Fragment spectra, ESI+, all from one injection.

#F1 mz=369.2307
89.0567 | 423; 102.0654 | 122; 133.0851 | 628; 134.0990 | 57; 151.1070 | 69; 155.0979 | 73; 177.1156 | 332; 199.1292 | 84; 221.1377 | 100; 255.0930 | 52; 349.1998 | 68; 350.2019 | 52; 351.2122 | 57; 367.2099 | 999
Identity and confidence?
Fragments with one fitting formula: 151.1070 C5H15N2O3+, 102.0654 C3H8N3O+. Formula: undetermined. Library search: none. RT 188 s.

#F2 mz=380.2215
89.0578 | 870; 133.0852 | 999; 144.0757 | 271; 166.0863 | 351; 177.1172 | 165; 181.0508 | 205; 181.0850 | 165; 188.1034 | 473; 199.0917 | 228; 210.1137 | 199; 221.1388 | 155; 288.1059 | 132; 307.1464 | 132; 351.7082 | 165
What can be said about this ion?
Tentative composition C24H30NO3+. A better scan would help confirm this. RT 188 s.

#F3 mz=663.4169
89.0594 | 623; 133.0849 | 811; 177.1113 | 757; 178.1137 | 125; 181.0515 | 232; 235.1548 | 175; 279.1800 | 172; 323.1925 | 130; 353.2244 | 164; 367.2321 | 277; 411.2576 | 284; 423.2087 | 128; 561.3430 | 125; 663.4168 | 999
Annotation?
Fragments with one fitting formula: 89.0594 C4H9O2+. Formula: undetermined. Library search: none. RT 190 s.

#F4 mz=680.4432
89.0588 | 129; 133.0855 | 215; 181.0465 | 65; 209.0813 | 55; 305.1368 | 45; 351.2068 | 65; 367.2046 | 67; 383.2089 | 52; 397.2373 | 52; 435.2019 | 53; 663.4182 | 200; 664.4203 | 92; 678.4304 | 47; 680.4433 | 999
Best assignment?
Fragments with one fitting formula: 89.0588 C4H9O2+. Formula: undetermined. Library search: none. RT 190 s.

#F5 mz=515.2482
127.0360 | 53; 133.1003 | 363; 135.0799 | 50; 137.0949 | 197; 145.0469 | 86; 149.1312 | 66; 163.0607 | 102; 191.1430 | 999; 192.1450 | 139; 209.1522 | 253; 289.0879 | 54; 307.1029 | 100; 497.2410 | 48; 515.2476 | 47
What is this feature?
Composition C25H39O11+; not identified further. A better scan would help confirm this. RT 191 s.

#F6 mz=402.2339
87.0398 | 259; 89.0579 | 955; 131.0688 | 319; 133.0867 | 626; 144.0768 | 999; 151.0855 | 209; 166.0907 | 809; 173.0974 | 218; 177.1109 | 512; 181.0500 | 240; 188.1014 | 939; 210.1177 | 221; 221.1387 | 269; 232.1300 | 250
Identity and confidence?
Fragments with one fitting formula: 151.0855 C8H11N2O+. Formula: undetermined. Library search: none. RT 191 s.

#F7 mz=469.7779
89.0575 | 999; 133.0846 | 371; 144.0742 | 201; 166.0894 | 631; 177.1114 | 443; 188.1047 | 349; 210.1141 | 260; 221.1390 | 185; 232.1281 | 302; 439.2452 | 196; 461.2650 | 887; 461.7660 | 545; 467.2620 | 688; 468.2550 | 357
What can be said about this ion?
Formula: undetermined. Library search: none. RT 192 s.

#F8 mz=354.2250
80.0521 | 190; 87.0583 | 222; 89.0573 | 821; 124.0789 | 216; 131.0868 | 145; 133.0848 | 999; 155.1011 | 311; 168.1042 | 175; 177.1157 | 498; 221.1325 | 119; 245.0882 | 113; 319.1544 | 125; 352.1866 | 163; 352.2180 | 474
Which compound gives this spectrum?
Formula: undetermined. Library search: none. RT 193 s.

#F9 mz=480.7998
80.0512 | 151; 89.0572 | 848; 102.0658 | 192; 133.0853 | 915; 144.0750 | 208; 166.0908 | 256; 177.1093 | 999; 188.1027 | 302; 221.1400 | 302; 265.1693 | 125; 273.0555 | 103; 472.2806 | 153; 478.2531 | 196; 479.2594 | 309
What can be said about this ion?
Fragments with one fitting formula: 144.0750 C5H10N3O2+. Formula: undetermined. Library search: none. RT 195 s.

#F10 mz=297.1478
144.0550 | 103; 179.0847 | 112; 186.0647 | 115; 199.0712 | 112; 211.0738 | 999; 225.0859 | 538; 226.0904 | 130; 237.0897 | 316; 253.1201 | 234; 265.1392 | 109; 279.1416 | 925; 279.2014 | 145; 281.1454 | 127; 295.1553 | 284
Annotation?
Tentative composition C19H21O3+. RT 196 s.

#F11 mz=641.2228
85.0235 | 22; 127.0375 | 27; 145.0464 | 32; 151.0379 | 999 (C8H7O3+); 152.0405 | 100; 169.0494 | 110; 237.0895 | 58 (C16H13O2+); 253.0677 | 24; 295.0787 | 90 (C14H15O7+); 311.1308 | 51 (C12H23O9+); 313.0908 | 410 (C14H17O8+); 314.0962 | 57; 319.1358 | 24; 639.3115 | 89
What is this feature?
C33H37O13+; most likely C33H36O13 as [M+H]+. No structure assigned. RT 198 s.

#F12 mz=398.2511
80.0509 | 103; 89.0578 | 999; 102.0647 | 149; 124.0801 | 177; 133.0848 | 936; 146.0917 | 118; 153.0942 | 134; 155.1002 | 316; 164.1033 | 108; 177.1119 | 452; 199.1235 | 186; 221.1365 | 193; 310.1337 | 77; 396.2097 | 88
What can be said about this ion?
Fragments with one fitting formula: 102.0647 C3H8N3O+. Formula: undetermined. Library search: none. RT 200 s.

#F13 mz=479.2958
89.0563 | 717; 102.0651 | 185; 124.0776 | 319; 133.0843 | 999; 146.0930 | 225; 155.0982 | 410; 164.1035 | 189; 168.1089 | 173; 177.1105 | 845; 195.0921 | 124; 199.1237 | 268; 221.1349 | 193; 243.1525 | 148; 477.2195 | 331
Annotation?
Fragments with one fitting formula: 102.0651 C3H8N3O+. Formula: undetermined. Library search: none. RT 201 s.

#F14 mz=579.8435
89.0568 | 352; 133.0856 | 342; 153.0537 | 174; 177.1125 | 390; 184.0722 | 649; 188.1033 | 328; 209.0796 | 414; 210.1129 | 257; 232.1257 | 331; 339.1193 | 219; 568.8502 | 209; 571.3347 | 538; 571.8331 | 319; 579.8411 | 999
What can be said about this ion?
Fragments with one fitting formula: 153.0537 C8H9O3+. Formula: undetermined. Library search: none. RT 204 s.

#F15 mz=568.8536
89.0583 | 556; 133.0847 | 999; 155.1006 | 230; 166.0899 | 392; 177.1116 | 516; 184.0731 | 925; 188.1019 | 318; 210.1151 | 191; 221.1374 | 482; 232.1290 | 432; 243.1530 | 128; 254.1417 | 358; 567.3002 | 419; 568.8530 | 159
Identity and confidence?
Fragments with one fitting formula: 89.0583 C4H9O2+. Formula: undetermined. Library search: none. RT 204 s.

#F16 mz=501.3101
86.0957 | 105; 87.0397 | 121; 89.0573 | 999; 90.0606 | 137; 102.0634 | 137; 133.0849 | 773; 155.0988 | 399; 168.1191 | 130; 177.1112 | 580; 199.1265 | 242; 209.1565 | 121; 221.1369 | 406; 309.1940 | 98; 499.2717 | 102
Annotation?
Fragments with one fitting formula: 86.0957 C5H12N+. Formula: undetermined. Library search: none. RT 205 s.

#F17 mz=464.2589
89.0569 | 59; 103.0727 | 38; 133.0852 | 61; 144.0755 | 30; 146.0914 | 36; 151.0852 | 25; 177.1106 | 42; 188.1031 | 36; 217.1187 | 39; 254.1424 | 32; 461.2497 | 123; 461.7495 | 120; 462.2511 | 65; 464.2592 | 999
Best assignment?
Fragments with one fitting formula: 146.0914 C5H12N3O2+, 144.0755 C5H10N3O2+. Formula: undetermined. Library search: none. RT 205 s.

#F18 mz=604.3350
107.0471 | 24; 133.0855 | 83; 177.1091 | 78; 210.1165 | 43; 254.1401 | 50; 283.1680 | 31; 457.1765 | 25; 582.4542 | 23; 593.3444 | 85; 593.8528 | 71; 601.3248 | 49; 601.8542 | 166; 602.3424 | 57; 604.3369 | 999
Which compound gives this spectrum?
Formula: undetermined. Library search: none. RT 206 s.

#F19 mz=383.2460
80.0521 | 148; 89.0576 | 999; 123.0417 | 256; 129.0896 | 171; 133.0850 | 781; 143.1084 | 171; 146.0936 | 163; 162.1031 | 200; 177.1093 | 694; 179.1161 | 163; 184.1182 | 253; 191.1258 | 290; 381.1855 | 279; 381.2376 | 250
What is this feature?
Formula: undetermined. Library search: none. RT 207 s.

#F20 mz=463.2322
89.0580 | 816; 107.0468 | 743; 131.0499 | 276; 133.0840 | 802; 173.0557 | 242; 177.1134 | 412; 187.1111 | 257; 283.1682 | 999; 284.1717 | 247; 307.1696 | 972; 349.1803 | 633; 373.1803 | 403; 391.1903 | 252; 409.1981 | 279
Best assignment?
Composition C25H35O8+; not identified further. A better scan would help confirm this. Some main peaks are unassigned, so the spectrum may be mixed. RT 208 s.

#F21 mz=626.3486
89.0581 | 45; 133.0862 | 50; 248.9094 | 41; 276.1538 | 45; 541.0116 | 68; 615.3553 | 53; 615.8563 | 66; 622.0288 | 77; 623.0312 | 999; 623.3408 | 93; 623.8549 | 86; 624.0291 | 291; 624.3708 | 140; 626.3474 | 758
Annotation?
Tentative composition C30H53NNaO11+. This ion alone may not settle the call. Some main peaks are unassigned, so the spectrum may be mixed. RT 208 s.

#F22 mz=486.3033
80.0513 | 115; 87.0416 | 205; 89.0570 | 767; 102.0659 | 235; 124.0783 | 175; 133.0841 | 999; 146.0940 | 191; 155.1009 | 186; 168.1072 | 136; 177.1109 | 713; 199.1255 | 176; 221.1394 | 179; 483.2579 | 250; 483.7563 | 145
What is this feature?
Tentative composition C25H44NO8+. A better scan would help confirm this. RT 209 s.

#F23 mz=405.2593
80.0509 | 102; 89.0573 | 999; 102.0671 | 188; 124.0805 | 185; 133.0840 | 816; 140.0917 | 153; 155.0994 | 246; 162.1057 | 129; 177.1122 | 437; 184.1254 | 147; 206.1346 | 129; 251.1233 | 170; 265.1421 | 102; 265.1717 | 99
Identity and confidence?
Tentative composition C22H38NaO5+. A better scan would help confirm this. RT 209 s.

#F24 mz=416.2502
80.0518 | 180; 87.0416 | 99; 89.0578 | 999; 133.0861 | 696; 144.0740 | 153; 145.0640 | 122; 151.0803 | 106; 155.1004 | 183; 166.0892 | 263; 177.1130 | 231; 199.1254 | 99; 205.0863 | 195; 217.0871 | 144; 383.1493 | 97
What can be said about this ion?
Formula: undetermined. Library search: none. RT 209 s.

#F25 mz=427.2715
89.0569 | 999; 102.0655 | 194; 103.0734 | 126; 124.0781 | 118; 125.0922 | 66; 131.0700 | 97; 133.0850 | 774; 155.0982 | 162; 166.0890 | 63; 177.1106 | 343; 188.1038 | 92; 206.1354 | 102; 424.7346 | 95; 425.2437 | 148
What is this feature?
Tentative composition C20H43O7S+. RT 211 s.

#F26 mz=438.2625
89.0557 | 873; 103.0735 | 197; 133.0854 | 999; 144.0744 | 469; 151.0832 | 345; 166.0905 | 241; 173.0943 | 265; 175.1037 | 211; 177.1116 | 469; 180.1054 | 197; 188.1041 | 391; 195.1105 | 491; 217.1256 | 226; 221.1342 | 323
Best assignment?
Formula: undetermined. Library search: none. RT 211 s.

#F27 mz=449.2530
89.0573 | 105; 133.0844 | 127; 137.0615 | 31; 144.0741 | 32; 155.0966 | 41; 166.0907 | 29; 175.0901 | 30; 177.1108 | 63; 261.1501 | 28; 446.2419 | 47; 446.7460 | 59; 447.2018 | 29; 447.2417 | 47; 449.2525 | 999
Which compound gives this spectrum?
Tentative composition C20H42NaO7S+. This ion alone may not settle the call. RT 211 s.

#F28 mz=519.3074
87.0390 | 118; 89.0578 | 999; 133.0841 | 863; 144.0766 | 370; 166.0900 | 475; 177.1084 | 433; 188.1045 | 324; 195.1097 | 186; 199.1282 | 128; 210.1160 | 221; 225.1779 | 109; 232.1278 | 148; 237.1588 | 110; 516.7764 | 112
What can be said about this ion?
Formula: undetermined. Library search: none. RT 212 s.

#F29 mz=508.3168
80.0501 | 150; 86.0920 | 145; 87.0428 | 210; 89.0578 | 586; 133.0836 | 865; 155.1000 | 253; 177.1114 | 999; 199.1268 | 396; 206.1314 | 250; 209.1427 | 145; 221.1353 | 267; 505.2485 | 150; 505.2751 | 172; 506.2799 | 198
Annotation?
Fragments with one fitting formula: 87.0428 C4H7O2+. Formula: undetermined. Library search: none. RT 213 s.
